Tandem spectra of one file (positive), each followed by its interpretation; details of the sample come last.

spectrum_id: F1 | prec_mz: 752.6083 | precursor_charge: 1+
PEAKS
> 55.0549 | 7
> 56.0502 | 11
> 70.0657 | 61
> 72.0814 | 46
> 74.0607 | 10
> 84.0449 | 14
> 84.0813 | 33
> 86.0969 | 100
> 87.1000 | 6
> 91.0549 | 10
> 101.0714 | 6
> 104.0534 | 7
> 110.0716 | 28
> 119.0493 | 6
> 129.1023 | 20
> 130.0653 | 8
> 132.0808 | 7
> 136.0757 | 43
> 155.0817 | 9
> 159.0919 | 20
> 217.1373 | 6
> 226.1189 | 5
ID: Small ions: 159.0919 C10H11N2+, 155.0817 C7H11N2O2+, 136.0757 C8H10NO+, 132.0808 C9H10N+, 130.0653 C9H8N+, 129.1023 C6H13N2O+, 110.0716 C5H8N3+, 101.0714 C4H9N2O+, 86.0969 C5H12N+, 84.0813 C5H10N+, 84.0449 C4H6NO+, 74.0607 C3H8NO+, 72.0814 C4H10N+, 70.0657 C4H8N+. Often a marker: 159.0919 (tryptophan immonium), 136.0757 (tyrosine immonium), 110.0716 (histidine immonium); isomers are possible. Retention time: 587 s.

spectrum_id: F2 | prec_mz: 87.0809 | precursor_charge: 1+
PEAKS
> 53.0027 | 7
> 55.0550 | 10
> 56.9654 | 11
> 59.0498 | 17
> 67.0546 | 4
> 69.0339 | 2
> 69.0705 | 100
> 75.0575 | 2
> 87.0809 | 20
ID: C5H11O+; most likely C5H10O as [M+H]+. No structure assigned. Retention time: 589 s.
Possible structures for C5H10O [M+H]+ (probability): Pentanal, CCCCC=O 0.28; Cyclopentanol, OC1CCCC1 0.06; 1-Penten-3-ol, C=CC(O)CC 0.05; Tetrahydropyran, C1CCOCC1 0.05; other 0.56
Assigned peaks: m/z 87.0809 C5H11O+ (precursor); m/z 69.0705 C5H9+; m/z 59.0498 C3H7O+; m/z 55.0550 C4H7+

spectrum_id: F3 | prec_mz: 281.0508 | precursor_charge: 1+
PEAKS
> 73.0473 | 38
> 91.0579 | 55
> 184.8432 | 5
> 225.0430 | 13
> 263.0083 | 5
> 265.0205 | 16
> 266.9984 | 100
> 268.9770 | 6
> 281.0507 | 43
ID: Reads as siloxane background ion. Retention time: 589 s.

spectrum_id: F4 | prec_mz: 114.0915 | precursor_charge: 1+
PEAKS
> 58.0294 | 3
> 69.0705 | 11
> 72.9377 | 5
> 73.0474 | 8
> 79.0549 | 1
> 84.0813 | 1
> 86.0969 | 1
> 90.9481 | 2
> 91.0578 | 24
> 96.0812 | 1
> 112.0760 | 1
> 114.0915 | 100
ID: C6H12NO+; most likely C6H11NO as [M+H]+. No structure assigned. Retention time: 589 s.

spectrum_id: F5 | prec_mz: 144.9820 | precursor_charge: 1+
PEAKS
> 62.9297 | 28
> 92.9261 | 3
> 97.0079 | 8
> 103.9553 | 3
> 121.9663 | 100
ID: Reads as inorganic or metal-containing ion. Retention time: 590 s.

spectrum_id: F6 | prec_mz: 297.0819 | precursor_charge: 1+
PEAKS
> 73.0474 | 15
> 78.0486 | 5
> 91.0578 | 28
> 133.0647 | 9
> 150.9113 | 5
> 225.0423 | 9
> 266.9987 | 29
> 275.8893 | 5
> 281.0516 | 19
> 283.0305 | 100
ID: Likely iron adduct ion: FeC10H25O4S+. Retention time: 591 s.

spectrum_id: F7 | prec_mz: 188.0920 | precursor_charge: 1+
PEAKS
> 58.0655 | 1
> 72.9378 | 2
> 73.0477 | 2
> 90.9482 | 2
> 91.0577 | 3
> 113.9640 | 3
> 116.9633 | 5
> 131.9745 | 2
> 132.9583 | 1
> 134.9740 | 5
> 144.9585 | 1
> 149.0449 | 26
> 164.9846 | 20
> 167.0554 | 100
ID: Reads as siloxane background ion. Retention time: 592 s.

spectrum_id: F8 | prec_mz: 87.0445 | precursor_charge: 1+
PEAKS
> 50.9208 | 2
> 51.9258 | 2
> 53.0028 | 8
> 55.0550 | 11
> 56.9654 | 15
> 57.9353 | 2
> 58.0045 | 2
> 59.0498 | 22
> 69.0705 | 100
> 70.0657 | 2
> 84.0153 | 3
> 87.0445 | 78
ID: Mass differences fit CO to 59.0498. Retention time: 593 s.

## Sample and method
Organism: Synechococcus elongatus
Acquired on: Q Exactive HF
Preparation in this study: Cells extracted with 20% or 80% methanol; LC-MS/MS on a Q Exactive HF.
Genotype: cutA deletion
Strain: PCC 7942
Extract: 20% methanol
Study: Native metabolomics with CutA (E.coli) and cell extracts
